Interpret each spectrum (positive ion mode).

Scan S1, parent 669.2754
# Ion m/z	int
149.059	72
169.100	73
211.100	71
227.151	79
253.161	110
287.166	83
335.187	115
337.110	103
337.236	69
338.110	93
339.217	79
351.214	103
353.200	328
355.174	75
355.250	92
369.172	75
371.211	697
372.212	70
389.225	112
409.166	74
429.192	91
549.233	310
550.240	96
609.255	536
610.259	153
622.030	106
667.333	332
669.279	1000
Likely formula C30H46O15 ([M+Na]+, ion C30H46NaO15+). Estimated probability 0.72. tR 331 s.
Peak assignments: 669.279 precursor; 409.166 C15H30NaO11+; 371.211 C19H31O7+; 353.200 C19H29O6+; 287.166 C18H23O3+; 253.161 C18H21O+

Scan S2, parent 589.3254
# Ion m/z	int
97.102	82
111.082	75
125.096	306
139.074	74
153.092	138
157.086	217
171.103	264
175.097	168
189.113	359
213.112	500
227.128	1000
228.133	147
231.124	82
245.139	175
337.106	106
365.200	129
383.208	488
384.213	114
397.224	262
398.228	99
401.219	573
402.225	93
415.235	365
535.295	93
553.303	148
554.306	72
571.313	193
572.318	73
Tentative composition C29H49O12+. This ion alone may not settle the call. Estimated probability 0.82. tR 338 s.
Peak assignments: 571.313 C29H47O11+ (loss of H2O); 553.303 C29H45O10+ (loss of 2 H2O); 535.295 C29H43O9+ (loss of 3 H2O); 415.235 C21H35O8+; 401.219 C20H33O8+; 397.224 C21H33O7+; 383.208 C20H31O7+; 365.200 C20H29O6+; 245.139 C12H21O5+; 231.124 C11H19O5+; 227.128 C12H19O4+; 213.112 C11H17O4+; 189.113 C9H17O4+; 175.097 C8H15O4+; 171.103 C9H15O3+; 157.086 C8H13O3+; 153.092 C9H13O2+; 139.074 C8H11O2+; 125.096 C8H13O+; 111.082 C7H11O+; 97.102 C7H13+

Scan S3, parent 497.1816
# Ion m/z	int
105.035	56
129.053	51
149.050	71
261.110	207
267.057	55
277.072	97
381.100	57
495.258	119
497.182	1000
Likely formula C25H30O9 ([M+Na]+, ion C25H30NaO9+). Class: Benzene and substituted derivatives. This scan alone may not settle the call. Estimated probability 0.84. tR 334 s.
Peak assignments: 497.182 precursor; 105.035 C7H5O+

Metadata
Species: Homo sapiens
Instrument: maXis
Preparation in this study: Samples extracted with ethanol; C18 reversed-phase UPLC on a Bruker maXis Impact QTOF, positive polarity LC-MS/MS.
Material: skin swab
Clinical group: healthy late preterm infant
Method: C18 RP-UPLC maXis Impact positive mode
